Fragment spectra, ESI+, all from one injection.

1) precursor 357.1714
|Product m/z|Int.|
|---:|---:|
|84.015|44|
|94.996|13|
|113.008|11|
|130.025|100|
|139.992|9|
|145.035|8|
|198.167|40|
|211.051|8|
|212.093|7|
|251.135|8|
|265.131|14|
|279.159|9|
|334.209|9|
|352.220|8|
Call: No confident match or formula. RT = 3.7 min

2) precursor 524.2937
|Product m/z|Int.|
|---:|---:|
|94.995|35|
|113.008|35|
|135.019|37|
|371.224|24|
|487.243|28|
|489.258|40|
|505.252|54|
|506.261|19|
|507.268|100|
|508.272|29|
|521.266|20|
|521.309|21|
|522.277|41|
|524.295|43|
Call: Neutral losses: NH3 to 507.268. RT = 4.1 min

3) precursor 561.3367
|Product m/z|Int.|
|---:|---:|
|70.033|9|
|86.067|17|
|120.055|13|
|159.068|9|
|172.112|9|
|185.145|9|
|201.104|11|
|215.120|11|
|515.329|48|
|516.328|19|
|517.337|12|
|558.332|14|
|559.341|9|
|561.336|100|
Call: Neutral losses: CH2O2 to 515.329. By mass alone: 172.112 C12H14N+, 120.055 C6H6N3+. RT = 3.1 min

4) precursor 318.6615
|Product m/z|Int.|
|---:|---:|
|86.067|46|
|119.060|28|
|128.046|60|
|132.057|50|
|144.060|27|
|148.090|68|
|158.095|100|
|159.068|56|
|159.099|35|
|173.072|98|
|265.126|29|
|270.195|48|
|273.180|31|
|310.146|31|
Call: Unassigned. RT = 3.0 min

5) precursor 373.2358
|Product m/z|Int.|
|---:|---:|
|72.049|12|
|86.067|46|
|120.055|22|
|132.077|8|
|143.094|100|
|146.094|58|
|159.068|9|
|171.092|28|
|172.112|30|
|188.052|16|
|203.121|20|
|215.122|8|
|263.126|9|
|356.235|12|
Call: Ion formula probably C21H34NaO4+. Another ion of the same compound would help confirm this. Some main peaks are unassigned, so the spectrum may be mixed. RT = 2.9 min

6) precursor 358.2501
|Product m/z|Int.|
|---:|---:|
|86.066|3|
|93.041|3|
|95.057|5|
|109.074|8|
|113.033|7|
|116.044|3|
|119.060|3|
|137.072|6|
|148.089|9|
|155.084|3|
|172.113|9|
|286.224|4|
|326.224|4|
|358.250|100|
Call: Neutral losses: CH4O to 326.224. By mass alone: 172.113 C12H14N+, 119.060 C7H7N2+. RT = 3.3 min

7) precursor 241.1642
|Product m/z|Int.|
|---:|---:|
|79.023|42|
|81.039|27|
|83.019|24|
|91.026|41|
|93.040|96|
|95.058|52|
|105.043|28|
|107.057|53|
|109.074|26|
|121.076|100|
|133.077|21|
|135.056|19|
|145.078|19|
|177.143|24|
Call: By mass alone: 121.076 C7H9N2+. RT = 3.3 min

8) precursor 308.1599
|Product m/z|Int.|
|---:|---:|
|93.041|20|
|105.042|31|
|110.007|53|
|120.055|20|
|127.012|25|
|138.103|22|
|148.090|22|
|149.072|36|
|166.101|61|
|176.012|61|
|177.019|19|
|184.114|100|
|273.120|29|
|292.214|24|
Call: By mass alone: 120.055 C6H6N3+. RT = 3.2 min

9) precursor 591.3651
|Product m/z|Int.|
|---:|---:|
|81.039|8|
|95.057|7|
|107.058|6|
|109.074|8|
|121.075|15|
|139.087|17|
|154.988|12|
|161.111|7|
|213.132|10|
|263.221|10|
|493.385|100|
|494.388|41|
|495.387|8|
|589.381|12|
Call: Neutral losses: H3PO4 to 493.385. By mass alone: 139.087 C7H11N2O+, 121.075 C7H9N2+. RT = 5.6 min

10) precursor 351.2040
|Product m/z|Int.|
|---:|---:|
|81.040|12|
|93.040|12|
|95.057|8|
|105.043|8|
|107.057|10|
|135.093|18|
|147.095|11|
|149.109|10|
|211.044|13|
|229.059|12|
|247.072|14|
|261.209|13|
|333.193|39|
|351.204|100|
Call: Neutral losses: H2O to 333.193. RT = 4.7 min

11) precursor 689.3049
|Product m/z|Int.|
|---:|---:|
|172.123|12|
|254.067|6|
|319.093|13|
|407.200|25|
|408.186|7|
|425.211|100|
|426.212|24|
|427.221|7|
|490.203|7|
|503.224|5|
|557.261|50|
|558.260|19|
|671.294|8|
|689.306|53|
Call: Ranked ion formulas (unconfirmed): C36H46N2NaO10+ (score 0.27, explains 94%). Neutral losses: C5H8O4 to 557.261. RT = 1.5 min

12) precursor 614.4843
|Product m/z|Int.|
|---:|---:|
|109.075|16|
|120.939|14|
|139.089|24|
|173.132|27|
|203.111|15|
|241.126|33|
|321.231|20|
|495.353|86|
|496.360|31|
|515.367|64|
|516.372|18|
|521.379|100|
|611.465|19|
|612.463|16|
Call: By mass alone: 173.132 C13H17+. RT = 5.6 min

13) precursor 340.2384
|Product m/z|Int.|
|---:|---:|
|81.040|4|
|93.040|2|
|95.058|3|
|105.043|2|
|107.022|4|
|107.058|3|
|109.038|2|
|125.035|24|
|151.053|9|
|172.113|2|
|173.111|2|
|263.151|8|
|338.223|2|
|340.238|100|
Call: By mass alone: 172.113 C12H14N+. RT = 3.3 min

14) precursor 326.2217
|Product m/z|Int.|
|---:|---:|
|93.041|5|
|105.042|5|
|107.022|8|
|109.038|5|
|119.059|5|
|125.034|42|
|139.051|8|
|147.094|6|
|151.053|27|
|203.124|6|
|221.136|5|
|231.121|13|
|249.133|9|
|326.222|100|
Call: By mass alone: 125.034 C5H5N2O2+. RT = 3.3 min

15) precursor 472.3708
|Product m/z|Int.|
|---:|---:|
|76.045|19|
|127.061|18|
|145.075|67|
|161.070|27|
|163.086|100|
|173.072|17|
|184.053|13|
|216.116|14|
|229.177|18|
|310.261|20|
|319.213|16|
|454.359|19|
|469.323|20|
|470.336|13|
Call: Neutral losses: H2O to 454.359. RT = 5.3 min

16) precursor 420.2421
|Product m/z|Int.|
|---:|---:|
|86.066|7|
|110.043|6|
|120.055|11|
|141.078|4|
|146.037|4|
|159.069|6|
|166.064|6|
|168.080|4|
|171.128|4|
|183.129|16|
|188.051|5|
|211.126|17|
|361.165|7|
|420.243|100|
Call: By mass alone: 120.055 C6H6N3+. RT = 2.7 min

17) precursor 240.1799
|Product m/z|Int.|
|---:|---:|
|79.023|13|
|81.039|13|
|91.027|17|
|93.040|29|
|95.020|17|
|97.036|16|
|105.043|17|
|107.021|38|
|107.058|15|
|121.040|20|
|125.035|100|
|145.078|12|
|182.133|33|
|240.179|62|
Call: Unassigned. RT = 3.1 min

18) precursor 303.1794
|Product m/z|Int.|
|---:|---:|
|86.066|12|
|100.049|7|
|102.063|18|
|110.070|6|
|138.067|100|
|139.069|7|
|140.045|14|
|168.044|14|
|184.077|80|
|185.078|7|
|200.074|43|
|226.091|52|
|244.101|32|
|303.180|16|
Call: By mass alone: 140.045 C5H6N3O2+, 110.070 C5H8N3+. RT = 1.2 min

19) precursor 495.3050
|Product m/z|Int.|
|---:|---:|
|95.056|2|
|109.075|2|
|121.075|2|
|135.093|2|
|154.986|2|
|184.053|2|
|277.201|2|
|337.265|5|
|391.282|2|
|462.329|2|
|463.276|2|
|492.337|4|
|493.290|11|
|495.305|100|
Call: Neutral losses: CH4O to 463.276. By mass alone: 109.075 C6H9N2+. RT = 5.5 min

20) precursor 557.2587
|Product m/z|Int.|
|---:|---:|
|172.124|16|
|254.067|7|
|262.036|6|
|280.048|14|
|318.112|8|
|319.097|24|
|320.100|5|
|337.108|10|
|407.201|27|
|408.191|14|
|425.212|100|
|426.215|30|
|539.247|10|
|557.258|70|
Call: Neutral losses: H2O to 539.247. RT = 2.5 min

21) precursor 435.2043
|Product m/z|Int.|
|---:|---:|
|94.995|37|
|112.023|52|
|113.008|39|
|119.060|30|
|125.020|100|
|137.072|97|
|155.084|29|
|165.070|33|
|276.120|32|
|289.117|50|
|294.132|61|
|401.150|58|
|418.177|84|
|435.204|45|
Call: Neutral losses: NH3 to 418.177. By mass alone: 119.060 C7H7N2+. RT = 2.4 min

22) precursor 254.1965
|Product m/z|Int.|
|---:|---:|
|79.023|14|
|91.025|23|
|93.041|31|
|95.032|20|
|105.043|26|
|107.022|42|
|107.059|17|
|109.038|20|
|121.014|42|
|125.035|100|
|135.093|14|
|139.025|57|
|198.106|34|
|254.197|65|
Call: Not annotated. RT = 3.5 min

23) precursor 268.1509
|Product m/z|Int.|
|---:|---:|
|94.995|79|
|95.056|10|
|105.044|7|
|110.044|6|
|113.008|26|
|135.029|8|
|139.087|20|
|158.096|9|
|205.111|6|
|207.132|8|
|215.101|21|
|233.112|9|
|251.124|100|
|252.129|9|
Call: Neutral losses: NH3 to 251.124. By mass alone: 105.044 C6H5N2+. RT = 3.1 min

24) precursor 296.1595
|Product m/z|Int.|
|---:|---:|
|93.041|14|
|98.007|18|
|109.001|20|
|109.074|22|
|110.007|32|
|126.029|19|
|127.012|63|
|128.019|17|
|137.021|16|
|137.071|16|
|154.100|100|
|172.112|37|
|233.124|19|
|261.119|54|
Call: No annotation. RT = 3.0 min

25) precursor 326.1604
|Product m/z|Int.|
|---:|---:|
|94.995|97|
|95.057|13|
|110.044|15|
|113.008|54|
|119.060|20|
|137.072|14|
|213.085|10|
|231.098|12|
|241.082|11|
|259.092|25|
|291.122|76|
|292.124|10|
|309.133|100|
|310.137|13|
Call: Ion C16H24NO6+, likely [M+NH4]+ of C16H20O6; structure open. Estimated probability 0.78. RT = 2.9 min.
Assigned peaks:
m/z 113.008 CH5O6+
m/z 291.122 C16H19O5+
m/z 309.133 C16H21O6+

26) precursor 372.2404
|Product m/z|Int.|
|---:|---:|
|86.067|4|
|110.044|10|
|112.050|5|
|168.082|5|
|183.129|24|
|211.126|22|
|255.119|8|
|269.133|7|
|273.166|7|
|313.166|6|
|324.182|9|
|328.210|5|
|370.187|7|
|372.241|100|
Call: Neutral losses: C3H9N to 313.166. By mass alone: 168.082 C12H10N+. RT = 2.1 min

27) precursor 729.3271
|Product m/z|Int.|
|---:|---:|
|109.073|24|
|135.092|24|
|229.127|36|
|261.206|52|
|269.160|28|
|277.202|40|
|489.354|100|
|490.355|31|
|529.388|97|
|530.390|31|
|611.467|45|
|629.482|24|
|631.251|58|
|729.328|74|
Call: By mass alone: 135.092 C8H11N2+. RT = 5.6 min

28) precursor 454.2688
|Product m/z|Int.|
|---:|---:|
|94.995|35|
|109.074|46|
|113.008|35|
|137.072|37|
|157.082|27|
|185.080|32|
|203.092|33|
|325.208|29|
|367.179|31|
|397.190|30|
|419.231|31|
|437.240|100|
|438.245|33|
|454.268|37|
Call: Neutral losses: NH3 to 437.240, H2O + NH3 to 419.231. RT = 4.5 min

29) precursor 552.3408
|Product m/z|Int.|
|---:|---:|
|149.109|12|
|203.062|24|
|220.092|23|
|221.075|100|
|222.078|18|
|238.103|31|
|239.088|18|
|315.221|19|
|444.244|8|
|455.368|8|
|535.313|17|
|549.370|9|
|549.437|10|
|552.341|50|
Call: Neutral losses: NH3 to 535.313. RT = 5.7 min

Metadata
Sample origin: Collybia cirrhata
Instrument: impact HD
This injection: material: mushroom fruiting body tissue; setting: wild collected, mushroom festival, rural; extract: methanol
Title: Mount Pisgah Mushrooms 2019 Samples
Accession: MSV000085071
